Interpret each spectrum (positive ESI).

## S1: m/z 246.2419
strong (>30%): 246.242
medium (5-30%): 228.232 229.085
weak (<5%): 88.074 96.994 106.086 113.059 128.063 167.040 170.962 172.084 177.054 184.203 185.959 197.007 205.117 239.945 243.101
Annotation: Tentative composition C14H32NO2+. tR 4.2 min.

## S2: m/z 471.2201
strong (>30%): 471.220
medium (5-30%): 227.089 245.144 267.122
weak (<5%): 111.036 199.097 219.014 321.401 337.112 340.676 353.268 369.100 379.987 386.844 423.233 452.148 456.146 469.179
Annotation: Composition C21H36NaO10+; not identified further. A better scan would help confirm this. tR 4.2 min.

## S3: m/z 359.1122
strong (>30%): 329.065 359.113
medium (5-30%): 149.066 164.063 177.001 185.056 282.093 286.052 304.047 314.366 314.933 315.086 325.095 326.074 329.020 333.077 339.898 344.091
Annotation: Composition C19H19O7+; not identified further. tR 4.2 min.

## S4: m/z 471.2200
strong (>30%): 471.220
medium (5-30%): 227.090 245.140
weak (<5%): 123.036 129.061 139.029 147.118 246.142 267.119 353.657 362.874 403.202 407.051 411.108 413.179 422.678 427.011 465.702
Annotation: Tentative composition C21H36NaO10+. A better scan would help confirm this. Estimated probability 0.79. tR 4.3 min.
Fragment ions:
227.090 C11H15O5+
267.119 C12H20NaO5+
471.220 C21H36NaO10+ precursor

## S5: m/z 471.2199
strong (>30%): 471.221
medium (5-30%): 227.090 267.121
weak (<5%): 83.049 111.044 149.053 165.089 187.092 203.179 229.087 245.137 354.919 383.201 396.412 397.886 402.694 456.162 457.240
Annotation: Tentative composition C21H36NaO10+. A better scan would help confirm this. Estimated probability 0.79. tR 4.3 min.
Fragment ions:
83.049 C5H7O+
111.044 C6H7O2+
165.089 C8H14NaO2+
203.179 C15H23+
245.137 C12H21O5+
383.201 C18H32NaO7+ (C3H4O3 lost)
471.221 C21H36NaO10+ precursor

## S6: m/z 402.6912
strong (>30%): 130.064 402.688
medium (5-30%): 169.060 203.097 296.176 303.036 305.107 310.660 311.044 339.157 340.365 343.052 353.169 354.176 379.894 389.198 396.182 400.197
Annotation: By mass alone: 169.060 C7H9N2O3+, 130.064 C9H8N+. No formula scored well. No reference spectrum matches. tR 4.3 min.

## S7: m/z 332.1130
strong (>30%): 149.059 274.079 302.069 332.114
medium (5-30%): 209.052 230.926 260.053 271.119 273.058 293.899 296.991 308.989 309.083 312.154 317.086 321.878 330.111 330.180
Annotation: Composition C17H18NO6+; not identified further. A better scan would help confirm this. tR 4.3 min.

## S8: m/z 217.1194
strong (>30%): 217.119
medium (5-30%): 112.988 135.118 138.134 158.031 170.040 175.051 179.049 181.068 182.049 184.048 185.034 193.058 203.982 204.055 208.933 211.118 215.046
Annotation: Composition C12H18NaO2+; not identified further. Another ion of the same compound would help confirm this. tR 4.3 min.

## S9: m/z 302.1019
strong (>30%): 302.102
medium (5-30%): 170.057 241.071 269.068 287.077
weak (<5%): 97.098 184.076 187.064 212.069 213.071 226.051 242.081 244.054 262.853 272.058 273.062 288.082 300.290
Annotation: Composition C16H16NO5+; not identified further. A better scan would help confirm this. Estimated probability 0.96. tR 4.4 min.
Fragment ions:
170.057 C8H10O4+•
184.076 C12H10NO+
212.069 C13H10NO2+ (C3H6O3 lost)
242.081 C14H12NO3+ (C2H4O2 lost)
269.068 C15H11NO4+•
273.062 C14H11NO5+•
287.077 C15H13NO5+•
302.102 C16H16NO5+ precursor

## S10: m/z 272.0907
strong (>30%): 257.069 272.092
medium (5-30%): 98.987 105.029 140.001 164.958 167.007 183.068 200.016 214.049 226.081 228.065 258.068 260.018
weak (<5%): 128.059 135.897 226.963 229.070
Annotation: Composition C15H14NO4+; not identified further. A better scan would help confirm this. Estimated probability 0.90. tR 4.4 min.
Fragment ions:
183.068 C12H9NO+•
214.049 C12H8NO3+ (C3H6O lost)
228.065 C13H10NO3+ (C2H4O lost)
257.069 C14H11NO4+•
272.092 C15H14NO4+ precursor

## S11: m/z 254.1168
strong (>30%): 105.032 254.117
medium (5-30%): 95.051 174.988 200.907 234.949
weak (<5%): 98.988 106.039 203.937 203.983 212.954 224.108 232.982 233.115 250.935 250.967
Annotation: Tentative composition C16H16NO2+. A better scan would help confirm this. Estimated probability 0.79. tR 4.5 min.
Fragment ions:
105.032 C7H5O+
254.117 C16H16NO2+ precursor

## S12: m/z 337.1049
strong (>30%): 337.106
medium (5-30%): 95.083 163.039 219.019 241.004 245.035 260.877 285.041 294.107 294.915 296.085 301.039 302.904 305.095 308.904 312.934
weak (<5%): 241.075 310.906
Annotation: Tentative composition C18H18NaO5+. Another ion of the same compound would help confirm this. tR 4.5 min.

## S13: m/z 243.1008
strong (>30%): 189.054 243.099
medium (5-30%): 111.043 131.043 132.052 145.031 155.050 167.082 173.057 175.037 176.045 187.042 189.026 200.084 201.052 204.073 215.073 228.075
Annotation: Tentative composition C15H15O3+. A better scan would help confirm this. Estimated probability 0.86. tR 4.5 min.
Fragment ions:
176.045 C10H8O3+•
189.054 C11H9O3+ (C4H6 lost)
200.084 C13H12O2+•
243.099 C15H15O3+ precursor

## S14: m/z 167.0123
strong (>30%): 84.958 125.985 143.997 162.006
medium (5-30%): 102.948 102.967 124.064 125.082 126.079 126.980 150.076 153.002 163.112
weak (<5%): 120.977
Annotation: Likely inorganic or metal-containing ion. Estimated probability 0.80. tR 4.5 min.

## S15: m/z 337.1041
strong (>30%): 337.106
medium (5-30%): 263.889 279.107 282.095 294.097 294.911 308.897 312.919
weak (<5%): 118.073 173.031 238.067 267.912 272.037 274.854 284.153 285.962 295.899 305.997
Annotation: Composition C18H18NaO5+; not identified further. Another ion of the same compound would help confirm this. tR 4.5 min.

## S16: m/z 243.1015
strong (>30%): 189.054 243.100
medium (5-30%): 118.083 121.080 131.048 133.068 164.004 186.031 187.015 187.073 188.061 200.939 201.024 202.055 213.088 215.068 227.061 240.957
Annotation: Tentative composition C15H15O3+. tR 4.5 min.

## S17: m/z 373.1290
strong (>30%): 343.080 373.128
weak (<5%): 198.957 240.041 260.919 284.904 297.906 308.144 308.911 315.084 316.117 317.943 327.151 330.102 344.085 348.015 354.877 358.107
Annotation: Tentative composition C20H21O7+. Estimated probability 0.61. tR 4.5 min.
Fragment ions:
315.084 C17H15O6+ (C3H6O lost)
343.080 C18H15O7+ (C2H6 lost)
373.128 C20H21O7+ precursor

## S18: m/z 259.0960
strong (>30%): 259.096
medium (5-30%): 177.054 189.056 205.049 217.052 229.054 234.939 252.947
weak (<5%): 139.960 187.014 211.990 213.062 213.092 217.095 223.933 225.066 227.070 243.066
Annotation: C15H15O4+; most likely C15H14O4 as [M+H]+. No structure assigned. tR 4.5 min.

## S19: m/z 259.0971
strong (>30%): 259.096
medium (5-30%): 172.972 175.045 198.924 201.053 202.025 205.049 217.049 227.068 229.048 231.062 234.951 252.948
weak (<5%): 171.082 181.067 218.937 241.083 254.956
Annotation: Composition C15H15O4+; not identified further. tR 4.6 min.

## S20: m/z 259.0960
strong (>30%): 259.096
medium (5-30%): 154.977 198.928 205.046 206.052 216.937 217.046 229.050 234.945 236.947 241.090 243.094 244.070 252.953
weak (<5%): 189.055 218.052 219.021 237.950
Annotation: Composition C15H15O4+; not identified further. tR 4.6 min.

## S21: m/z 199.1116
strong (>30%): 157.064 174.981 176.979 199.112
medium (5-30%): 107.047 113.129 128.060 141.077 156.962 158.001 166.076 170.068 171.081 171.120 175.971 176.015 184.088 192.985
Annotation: Tentative composition C14H15O+. Much of the strong signal is not assigned to this ion. tR 4.6 min.

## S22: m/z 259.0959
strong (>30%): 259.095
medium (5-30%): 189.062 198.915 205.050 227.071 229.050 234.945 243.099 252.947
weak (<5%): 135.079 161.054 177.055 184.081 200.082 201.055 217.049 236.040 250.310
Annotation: Composition C15H15O4+; not identified further. tR 4.6 min.

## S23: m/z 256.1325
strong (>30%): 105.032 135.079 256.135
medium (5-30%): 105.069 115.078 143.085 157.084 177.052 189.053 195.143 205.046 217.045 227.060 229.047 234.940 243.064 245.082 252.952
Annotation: By mass alone: 143.085 C11H11+, 105.069 C8H9+. No formula scored well. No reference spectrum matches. tR 4.7 min.

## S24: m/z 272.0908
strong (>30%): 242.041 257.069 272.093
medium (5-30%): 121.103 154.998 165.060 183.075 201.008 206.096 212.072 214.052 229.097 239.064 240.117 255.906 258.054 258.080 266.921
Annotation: C15H14NO4+; most likely C15H13NO4 as [M+H]+. No structure assigned. tR 4.7 min.

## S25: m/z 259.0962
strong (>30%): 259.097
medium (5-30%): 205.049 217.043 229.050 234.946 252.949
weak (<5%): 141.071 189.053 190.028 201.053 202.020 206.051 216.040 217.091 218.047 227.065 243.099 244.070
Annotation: Composition C15H15O4+; not identified further. tR 4.7 min.

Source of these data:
Species: Citrus sinensis
Mass spectrometer: maXis 4G
Preparation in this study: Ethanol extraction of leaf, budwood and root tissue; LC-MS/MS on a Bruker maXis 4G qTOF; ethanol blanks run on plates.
Extract: ethanol
Study: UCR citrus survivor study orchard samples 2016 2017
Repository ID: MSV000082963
